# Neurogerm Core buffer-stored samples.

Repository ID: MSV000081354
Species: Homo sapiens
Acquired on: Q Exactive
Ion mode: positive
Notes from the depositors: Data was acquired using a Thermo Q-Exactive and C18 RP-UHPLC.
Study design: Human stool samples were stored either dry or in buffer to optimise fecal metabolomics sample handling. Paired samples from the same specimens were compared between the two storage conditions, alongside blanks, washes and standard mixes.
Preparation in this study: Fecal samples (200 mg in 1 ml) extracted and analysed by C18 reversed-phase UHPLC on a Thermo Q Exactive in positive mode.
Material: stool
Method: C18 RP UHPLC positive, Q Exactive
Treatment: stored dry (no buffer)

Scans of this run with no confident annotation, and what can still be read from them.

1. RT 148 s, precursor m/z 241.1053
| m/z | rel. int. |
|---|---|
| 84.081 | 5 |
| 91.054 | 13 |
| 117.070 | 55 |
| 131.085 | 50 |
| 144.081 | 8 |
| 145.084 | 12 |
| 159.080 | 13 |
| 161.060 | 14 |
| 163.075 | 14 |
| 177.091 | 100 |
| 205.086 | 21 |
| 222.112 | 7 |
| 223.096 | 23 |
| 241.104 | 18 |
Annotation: Ion C12H17O5+, likely [M+H]+ of C12H16O5; structure open.
Peak formulas, by exact mass: 91.054: C7H7+; 117.070: C9H9+; 131.085: C10H11+; 159.080: C11H11O+ (loss of CH6O4); 161.060: C10H9O2+ (loss of C2H8O3); 163.075: C10H11O2+ (loss of C2H6O3); 177.091: C11H13O2+ (loss of CH2O2 + H2O); 205.086: C12H13O3+ (loss of 2 H2O); 223.096: C12H15O4+ (loss of H2O)

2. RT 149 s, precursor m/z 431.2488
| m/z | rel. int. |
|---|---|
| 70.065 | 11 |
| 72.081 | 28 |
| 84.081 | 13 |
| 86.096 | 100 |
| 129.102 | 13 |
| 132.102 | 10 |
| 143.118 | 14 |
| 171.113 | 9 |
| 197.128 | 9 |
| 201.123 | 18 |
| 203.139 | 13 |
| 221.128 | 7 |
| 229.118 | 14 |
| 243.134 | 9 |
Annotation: Tentatively CCC(C)C(N)C(=O)NC(C)C(=O)NC(C(=O)NC(CCC(=O)O)C(=O)O)C(C)C or a related isomer (C19H34N4O7, [M+H]+).
Peak formulas, by exact mass: 70.065: C4H8N+; 72.081: C4H10N+; 84.081: C5H10N+; 86.096: C5H12N+; 129.102: C6H13N2O+; 132.102: C6H14NO2+; 143.118: C7H15N2O+; 171.113: C8H15N2O2+; 197.128: C10H17N2O2+; 201.123: C9H17N2O3+; 203.139: C9H19N2O3+; 221.128: C12H17N2O2+; 229.118: C10H17N2O4+; 243.134: C11H19N2O4+

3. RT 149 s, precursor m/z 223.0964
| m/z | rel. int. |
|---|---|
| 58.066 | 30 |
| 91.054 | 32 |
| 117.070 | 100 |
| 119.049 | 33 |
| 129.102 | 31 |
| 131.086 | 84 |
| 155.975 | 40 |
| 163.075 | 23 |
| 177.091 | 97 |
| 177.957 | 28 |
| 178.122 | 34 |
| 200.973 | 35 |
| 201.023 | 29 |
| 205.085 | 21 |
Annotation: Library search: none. No confident formula. Precursor loses H2O to 205.085, CH2O2 to 177.091, C2H4O2 to 163.075, C5H8O4 to 91.054. Low-mass fragments fit 131.086 C10H11+, 117.070 C9H9+, 91.054 C7H7+, 58.066 C3H8N+. Possible markers: 91.054 (benzyl or tropylium).

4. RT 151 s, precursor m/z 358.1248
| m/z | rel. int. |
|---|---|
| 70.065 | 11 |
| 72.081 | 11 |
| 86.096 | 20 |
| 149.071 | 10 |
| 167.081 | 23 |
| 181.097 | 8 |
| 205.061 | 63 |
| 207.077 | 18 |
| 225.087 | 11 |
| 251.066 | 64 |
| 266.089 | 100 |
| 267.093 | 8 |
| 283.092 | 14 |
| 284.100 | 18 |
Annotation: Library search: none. Formula candidates: C14H20N3O8+, score 0.20. Low-mass fragments fit 167.081 C8H11N2O2+, 86.096 C5H12N+, 72.081 C4H10N+, 70.065 C4H8N+. Possible markers: 86.096 (leucine or isoleucine immonium).

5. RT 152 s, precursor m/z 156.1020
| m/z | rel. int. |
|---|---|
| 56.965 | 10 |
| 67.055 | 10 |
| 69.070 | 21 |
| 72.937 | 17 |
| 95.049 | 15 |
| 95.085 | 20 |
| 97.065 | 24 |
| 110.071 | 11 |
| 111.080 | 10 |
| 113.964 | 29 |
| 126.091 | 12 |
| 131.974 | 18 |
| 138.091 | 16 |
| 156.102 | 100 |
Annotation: The ion is C8H14NO2+.
Peak formulas, by exact mass: 67.055: C5H7+ (loss of C3H7NO2); 69.070: C5H9+ (loss of C3H5NO2); 95.049: C6H7O+ (loss of C2H7NO); 95.085: C7H11+ (loss of CH3NO2); 97.065: C6H9O+ (loss of C2H5NO); 111.080: C7H11O+ (loss of CH3NO); 126.091: C7H12NO+ (loss of CH2O); 138.091: C8H12NO+ (loss of H2O); 156.102: precursor

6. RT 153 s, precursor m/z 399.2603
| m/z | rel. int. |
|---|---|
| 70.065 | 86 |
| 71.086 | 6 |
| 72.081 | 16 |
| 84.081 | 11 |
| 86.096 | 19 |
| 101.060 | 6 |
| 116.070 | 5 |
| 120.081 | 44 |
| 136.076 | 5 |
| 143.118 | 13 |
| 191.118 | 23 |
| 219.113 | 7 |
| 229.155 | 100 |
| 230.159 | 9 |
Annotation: Tentatively CCC(C)C(NC(=O)C1CCCN1C(=O)C(NC(=O)C(C)N)C(C)C)C(=O)O or a related isomer (C19H34N4O5, [M+H]+).
Chance of each structure for C19H34N4O5 [M+H]+: CCC(C)C(NC(=O)C1CCCN1C(=O)C(NC(=O)C(C)N)C(C)C)C(=O)O 12%; CCC(C)C(NC(=O)C1CCCN1C(=O)C(C)NC(=O)C(N)C(C)C)C(=O)O (in silico) 4%; none of these 84%
Peak formulas, by exact mass: 70.065: C4H8N+; 71.086: C5H11+; 72.081: C4H10N+; 84.081: C5H10N+; 86.096: C5H12N+; 101.060: C5H9O2+; 116.070: C5H10NO2+; 120.081: C8H10N+; 136.076: C8H10NO+; 143.118: C7H15N2O+; 191.118: C11H15N2O+; 219.113: C12H15N2O2+; 229.155: C11H21N2O3+

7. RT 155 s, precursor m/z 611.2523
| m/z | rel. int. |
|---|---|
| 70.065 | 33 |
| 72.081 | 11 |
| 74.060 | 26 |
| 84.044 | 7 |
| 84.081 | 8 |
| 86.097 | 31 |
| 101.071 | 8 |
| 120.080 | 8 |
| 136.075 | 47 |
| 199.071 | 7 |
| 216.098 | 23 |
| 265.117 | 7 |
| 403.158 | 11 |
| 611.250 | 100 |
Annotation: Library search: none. No confident formula. Low-mass fragments fit 120.080 C8H10N+, 101.071 C4H9N2O+, 86.097 C5H12N+, 84.081 C5H10N+, 84.044 C4H6NO+, 74.060 C3H8NO+, 72.081 C4H10N+, 70.065 C4H8N+. Possible markers: 120.080 (phenylalanine immonium), 86.097 (leucine or isoleucine immonium), 84.081 (lysine or pipecolate immonium).

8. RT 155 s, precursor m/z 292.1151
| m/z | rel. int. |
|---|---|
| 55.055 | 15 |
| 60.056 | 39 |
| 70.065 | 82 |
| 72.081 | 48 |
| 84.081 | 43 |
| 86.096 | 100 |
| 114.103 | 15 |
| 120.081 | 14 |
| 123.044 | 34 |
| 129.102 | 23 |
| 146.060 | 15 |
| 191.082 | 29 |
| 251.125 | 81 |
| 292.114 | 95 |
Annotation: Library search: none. No confident formula. Low-mass fragments fit 129.102 C6H13N2O+, 123.044 C7H7O2+, 120.081 C8H10N+, 114.103 C5H12N3+, 86.096 C5H12N+, 84.081 C5H10N+, 72.081 C4H10N+, 70.065 C4H8N+, 55.055 C4H7+. Possible markers: 86.096 (leucine or isoleucine immonium), 84.081 (lysine or pipecolate immonium), 70.065 (proline immonium).

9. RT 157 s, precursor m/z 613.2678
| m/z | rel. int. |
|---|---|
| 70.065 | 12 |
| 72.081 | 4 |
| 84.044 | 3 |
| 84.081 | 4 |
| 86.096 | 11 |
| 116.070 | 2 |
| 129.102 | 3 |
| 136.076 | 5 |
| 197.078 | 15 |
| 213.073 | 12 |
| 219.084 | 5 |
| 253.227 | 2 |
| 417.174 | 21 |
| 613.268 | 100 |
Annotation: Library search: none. No confident formula. Low-mass fragments fit 136.076 C8H10NO+, 129.102 C6H13N2O+, 116.070 C5H10NO2+, 86.096 C5H12N+, 84.081 C5H10N+, 84.044 C4H6NO+, 72.081 C4H10N+, 70.065 C4H8N+. Possible markers: 136.076 (tyrosine immonium), 86.096 (leucine or isoleucine immonium), 84.081 (lysine or pipecolate immonium).

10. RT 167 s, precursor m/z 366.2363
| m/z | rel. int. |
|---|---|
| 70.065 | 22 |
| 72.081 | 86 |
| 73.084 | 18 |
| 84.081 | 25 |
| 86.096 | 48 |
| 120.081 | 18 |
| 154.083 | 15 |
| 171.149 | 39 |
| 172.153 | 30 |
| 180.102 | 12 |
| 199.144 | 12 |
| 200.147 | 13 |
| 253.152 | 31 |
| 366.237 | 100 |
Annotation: Ion C17H33N3NaO4+, likely [M+Na]+ of C17H33N3O4; structure open.
Peak formulas, by exact mass: 70.065: C4H8N+; 72.081: C4H10N+; 84.081: C5H10N+; 86.096: C5H12N+; 120.081: C8H10N+; 154.083: C6H13NNaO2+; 171.149: C9H19N2O+; 180.102: C10H14NO2+; 199.144: C10H19N2O2+; 253.152: C11H22N2NaO3+; 366.237: precursor

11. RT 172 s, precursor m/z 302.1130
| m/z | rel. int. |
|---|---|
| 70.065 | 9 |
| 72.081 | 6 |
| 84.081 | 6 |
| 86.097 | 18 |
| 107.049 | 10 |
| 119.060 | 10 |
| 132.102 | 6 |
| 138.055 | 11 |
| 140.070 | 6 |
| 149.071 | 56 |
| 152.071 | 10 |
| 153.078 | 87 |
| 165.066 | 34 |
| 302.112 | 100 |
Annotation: [M+H]+ of C15H15N3O4; best candidate, uncertain: Cc1ncc(CO)c(C=NNc2ccc(C(=O)O)cc2)c1O.
Chance of each structure for C15H15N3O4 [M+H]+: Cc1ncc(CO)c(C=NNc2ccc(C(=O)O)cc2)c1O 51%; Cc1ncc(CO)c(C=NN=Cc2ccc(O)c(O)c2)c1O 8%; none of these 41%
Peak formulas, by exact mass: 70.065: C4H8N+; 72.081: C4H10N+; 84.081: C5H10N+; 107.049: C7H7O+; 119.060: C7H7N2+; 138.055: C7H8NO2+; 140.070: C7H10NO2+; 149.071: C8H9N2O+; 152.071: C8H10NO2+; 153.078: C8H11NO2+•; 165.066: C8H9N2O2+; 302.112: precursor

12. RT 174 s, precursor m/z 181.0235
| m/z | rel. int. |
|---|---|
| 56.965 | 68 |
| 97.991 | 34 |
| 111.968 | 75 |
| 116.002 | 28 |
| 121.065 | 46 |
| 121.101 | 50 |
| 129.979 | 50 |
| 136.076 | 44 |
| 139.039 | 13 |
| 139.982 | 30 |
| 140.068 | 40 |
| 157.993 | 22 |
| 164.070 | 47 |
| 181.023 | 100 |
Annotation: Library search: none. No confident formula.

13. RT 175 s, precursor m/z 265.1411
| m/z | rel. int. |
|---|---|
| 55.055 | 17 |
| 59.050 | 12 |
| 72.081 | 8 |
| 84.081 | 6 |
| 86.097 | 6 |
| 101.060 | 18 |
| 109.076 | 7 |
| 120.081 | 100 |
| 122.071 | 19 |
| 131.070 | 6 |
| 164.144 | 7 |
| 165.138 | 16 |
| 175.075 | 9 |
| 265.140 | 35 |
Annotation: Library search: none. No confident formula. Low-mass fragments fit 131.070 C6H11O3+, 122.071 C6H8N3+, 120.081 C8H10N+, 109.076 C6H9N2+, 101.060 C5H9O2+, 86.097 C5H12N+, 84.081 C5H10N+, 72.081 C4H10N+, 59.050 C3H7O+, 55.055 C4H7+. Possible markers: 120.081 (phenylalanine immonium).

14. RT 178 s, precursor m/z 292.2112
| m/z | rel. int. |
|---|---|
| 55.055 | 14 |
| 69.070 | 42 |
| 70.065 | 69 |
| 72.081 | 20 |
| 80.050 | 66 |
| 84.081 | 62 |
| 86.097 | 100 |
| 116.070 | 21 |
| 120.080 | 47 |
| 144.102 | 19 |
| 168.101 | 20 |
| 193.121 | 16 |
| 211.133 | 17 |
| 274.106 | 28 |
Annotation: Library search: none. Formula candidates: C14H30NO5+, score 0.58. Under C14H30NO5+: main product ions: 211.133 C12H19O3+, 69.070 C5H9+, 55.055 C4H7+.

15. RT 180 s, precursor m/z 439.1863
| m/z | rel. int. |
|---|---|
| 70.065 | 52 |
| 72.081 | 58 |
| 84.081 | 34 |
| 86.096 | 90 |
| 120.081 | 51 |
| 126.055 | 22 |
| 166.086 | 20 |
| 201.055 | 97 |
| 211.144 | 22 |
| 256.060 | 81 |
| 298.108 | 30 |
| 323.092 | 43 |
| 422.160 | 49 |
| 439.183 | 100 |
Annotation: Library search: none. Formula candidates: C24H27N2O6+, score 0.87. Under C24H27N2O6+: fragment formulas: 422.160 C24H24NO6+, 323.092 C19H15O5+, 298.108 C17H16NO4+, 256.060 C14H10NO4+, 211.144 C11H19N2O2+, 201.055 C12H9O3+, 166.086 C9H12NO2+, 126.055 C6H8NO2+, 120.081 C8H10N+, 86.096 C5H12N+, 84.081 C5H10N+, 72.081 C4H10N+, 70.065 C4H8N+. Precursor loses NH3 to 422.160.

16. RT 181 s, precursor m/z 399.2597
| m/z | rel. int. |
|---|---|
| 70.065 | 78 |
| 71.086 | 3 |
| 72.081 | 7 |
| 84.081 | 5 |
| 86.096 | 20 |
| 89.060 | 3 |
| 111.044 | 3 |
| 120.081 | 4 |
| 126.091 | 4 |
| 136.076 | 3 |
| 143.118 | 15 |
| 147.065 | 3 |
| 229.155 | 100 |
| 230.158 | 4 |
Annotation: Tentatively CCC(C)C(NC(=O)C1CCCN1C(=O)C(NC(=O)C(C)N)C(C)C)C(=O)O or a related isomer (C19H34N4O5, [M+H]+).
Chance of each structure for C19H34N4O5 [M+H]+: CCC(C)C(NC(=O)C1CCCN1C(=O)C(NC(=O)C(C)N)C(C)C)C(=O)O 36%; CC(C)CC(NC(=O)C1CCCN1C(=O)C(NC(=O)C(C)N)C(C)C)C(=O)O (in silico) 3%; none of these 61%
Peak formulas, by exact mass: 70.065: C4H8N+; 72.081: C4H10N+; 84.081: C5H10N+; 86.096: C5H12N+; 126.091: C7H12NO+; 143.118: C7H15N2O+; 229.155: C11H21N2O3+

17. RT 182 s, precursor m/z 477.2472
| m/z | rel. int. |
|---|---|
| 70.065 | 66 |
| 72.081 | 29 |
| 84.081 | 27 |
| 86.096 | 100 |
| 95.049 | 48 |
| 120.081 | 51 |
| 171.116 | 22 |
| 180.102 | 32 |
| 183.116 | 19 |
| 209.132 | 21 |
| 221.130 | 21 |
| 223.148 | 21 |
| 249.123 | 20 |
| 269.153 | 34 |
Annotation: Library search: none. No confident formula. Low-mass fragments fit 171.116 C13H15+, 120.081 C8H10N+, 86.096 C5H12N+, 84.081 C5H10N+, 72.081 C4H10N+, 70.065 C4H8N+. Possible markers: 120.081 (phenylalanine immonium), 86.096 (leucine or isoleucine immonium), 84.081 (lysine or pipecolate immonium).

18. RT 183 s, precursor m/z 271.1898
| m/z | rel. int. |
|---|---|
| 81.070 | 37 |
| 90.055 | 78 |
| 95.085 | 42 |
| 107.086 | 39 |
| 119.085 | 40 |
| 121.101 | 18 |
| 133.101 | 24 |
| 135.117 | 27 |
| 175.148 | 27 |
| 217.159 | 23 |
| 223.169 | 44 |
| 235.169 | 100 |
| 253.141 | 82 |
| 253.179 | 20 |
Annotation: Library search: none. No confident formula. Precursor loses H2O to 253.179, 2 H2O to 235.169, 3 H2O to 217.159. Low-mass fragments fit 135.117 C10H15+, 121.101 C9H13+, 107.086 C8H11+, 95.085 C7H11+, 81.070 C6H9+.

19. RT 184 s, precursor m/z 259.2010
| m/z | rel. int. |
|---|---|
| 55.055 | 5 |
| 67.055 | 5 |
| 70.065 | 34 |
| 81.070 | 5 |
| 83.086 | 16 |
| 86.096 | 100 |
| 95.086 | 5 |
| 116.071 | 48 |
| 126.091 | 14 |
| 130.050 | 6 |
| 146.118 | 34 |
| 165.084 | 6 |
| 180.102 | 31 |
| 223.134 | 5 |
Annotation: Ion C13H27N2O3+, likely [M+H]+ of C13H26N2O3; structure open. Likely class: Carboxylic acids and derivatives.
Peak formulas, by exact mass: 55.055: C4H7+; 67.055: C5H7+; 70.065: C4H8N+; 81.070: C6H9+; 83.086: C6H11+; 86.096: C5H12N+; 95.086: C7H11+; 116.071: C5H10NO2+; 126.091: C7H12NO+; 130.050: C5H8NO3+; 146.118: C7H16NO2+

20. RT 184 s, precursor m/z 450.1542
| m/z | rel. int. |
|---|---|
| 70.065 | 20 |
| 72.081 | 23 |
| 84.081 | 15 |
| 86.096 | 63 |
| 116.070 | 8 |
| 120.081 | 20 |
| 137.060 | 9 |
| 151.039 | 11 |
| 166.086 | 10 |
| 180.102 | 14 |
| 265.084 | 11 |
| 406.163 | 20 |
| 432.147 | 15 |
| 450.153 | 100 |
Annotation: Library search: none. Formula candidates: C17H28N3O9S+, score 0.52. The first would be C17H27N3O9S as [M+H]+. Under C17H28N3O9S+: assigned ions: 406.163 C16H28N3O7S+, 265.084 C9H17N2O5S+, 180.102 C10H14NO2+, 166.086 C9H12NO2+, 151.039 C8H7O3+, 137.060 C8H9O2+, 120.081 C8H10N+, 116.070 C5H10NO2+, 86.096 C5H12N+, 84.081 C5H10N+, 72.081 C4H10N+, 70.065 C4H8N+. Precursor loses CO2 to 406.163.

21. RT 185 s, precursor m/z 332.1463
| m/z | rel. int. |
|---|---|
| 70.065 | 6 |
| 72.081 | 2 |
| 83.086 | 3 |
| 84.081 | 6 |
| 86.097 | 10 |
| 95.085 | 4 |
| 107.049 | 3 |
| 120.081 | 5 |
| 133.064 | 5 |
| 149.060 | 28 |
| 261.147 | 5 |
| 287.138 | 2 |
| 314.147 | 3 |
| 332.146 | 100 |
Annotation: Ion C16H23NNaO5+, likely [M+Na]+ of C16H23NO5; structure open. This ion alone may not settle the call.
Peak formulas, by exact mass: 70.065: C4H8N+; 72.081: C4H10N+; 83.086: C6H11+; 84.081: C5H10N+; 86.097: C5H12N+; 95.085: C7H11+; 107.049: C7H7O+; 120.081: C8H10N+; 133.064: C9H9O+; 149.060: C9H9O2+; 261.147: C14H22NaO3+ (loss of C2HNO2); 332.146: precursor

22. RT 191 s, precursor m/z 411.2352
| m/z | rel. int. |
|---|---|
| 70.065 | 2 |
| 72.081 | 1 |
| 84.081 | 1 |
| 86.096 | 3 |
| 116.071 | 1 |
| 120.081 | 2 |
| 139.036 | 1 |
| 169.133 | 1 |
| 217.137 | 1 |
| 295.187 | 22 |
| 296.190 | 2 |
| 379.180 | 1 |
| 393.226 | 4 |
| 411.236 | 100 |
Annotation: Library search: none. No confident formula. Precursor loses H2O to 393.226. Low-mass fragments fit 120.081 C8H10N+, 116.071 C5H10NO2+, 86.096 C5H12N+, 72.081 C4H10N+, 70.065 C4H8N+.

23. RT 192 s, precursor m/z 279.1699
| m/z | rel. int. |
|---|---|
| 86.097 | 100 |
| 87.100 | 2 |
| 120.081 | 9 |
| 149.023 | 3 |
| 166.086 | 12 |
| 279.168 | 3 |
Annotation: [M+H]+ of C15H22N2O3; probably H-Leu-Phe-OH, CC(C)CC(N)C(=O)NC(Cc1ccccc1)C(=O)O or a near isomer. Likely class: Carboxylic acids and derivatives.
Chance of each structure for C15H22N2O3 [M+H]+: H-Leu-Phe-OH, CC(C)CC(N)C(=O)NC(Cc1ccccc1)C(=O)O 26%; H-Ile-Phe, CCC(C)C(N)C(=O)NC(Cc1ccccc1)C(=O)O 6%; none of these 68%
Peak formulas, by exact mass: 86.097: C5H12N+; 120.081: C8H10N+; 166.086: C9H12NO2+; 279.168: precursor

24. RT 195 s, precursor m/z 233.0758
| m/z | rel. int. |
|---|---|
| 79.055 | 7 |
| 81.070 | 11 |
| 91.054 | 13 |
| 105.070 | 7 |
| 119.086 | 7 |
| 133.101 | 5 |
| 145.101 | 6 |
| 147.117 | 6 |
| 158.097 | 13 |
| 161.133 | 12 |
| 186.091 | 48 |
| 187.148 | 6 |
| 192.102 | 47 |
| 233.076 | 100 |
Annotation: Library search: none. No confident formula. Low-mass fragments fit 158.097 C11H12N+, 145.101 C11H13+, 133.101 C10H13+, 119.086 C9H11+, 105.070 C8H9+, 91.054 C7H7+, 81.070 C6H9+, 79.055 C6H7+. Possible markers: 91.054 (benzyl or tropylium).

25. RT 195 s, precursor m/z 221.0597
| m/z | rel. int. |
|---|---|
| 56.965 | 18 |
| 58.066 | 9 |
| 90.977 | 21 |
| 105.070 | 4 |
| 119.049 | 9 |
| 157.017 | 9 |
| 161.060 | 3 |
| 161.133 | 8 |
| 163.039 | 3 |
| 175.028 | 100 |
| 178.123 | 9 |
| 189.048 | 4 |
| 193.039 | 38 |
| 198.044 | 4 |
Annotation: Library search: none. No confident formula. Low-mass fragments fit 58.066 C3H8N+.

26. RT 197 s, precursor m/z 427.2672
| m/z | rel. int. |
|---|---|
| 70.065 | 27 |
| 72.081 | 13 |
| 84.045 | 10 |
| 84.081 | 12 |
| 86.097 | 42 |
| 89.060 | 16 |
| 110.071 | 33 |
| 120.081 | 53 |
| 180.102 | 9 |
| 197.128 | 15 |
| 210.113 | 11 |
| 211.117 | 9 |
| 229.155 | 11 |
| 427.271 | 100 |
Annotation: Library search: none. No confident formula. Low-mass fragments fit 120.081 C8H10N+, 110.071 C5H8N3+, 89.060 C4H9O2+, 86.097 C5H12N+, 84.081 C5H10N+, 84.045 C4H6NO+, 72.081 C4H10N+, 70.065 C4H8N+. Possible markers: 120.081 (phenylalanine immonium), 110.071 (histidine immonium), 89.060 (polyethylene glycol unit).

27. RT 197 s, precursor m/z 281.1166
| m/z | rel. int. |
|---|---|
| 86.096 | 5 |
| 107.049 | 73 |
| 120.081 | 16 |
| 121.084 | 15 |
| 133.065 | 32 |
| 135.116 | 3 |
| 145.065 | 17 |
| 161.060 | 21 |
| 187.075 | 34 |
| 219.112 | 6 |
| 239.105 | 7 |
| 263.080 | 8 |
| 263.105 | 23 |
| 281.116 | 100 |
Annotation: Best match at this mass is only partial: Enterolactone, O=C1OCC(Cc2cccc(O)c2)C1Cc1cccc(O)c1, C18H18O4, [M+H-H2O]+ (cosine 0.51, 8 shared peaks). No confident formula. Precursor loses H2O to 263.105. Low-mass fragments fit 120.081 C8H10N+, 107.049 C7H7O+, 86.096 C5H12N+. Possible markers: 120.081 (phenylalanine immonium).

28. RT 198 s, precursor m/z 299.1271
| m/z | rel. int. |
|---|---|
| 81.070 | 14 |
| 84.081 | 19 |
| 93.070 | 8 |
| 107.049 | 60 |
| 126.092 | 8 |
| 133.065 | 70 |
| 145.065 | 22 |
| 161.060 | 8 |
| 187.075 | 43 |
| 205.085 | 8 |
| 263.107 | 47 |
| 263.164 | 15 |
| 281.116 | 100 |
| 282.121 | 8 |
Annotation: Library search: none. No confident formula. Precursor loses H2O to 281.116, 2 H2O to 263.107. Low-mass fragments fit 126.092 C7H12NO+, 107.049 C7H7O+, 93.070 C7H9+, 84.081 C5H10N+, 81.070 C6H9+. Possible markers: 84.081 (lysine or pipecolate immonium).

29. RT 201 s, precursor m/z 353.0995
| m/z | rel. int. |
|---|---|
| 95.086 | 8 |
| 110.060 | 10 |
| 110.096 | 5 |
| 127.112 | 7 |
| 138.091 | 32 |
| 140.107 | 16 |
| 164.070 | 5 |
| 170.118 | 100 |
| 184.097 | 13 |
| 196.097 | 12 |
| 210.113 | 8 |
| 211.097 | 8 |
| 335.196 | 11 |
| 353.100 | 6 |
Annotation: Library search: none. Formula candidates: C12H21N2O8S+, score 0.10. Low-mass fragments fit 170.118 C9H16NO2+, 140.107 C8H14NO+, 138.091 C8H12NO+, 127.112 C8H15O+, 110.096 C7H12N+, 110.060 C6H8NO+, 95.086 C7H11+.
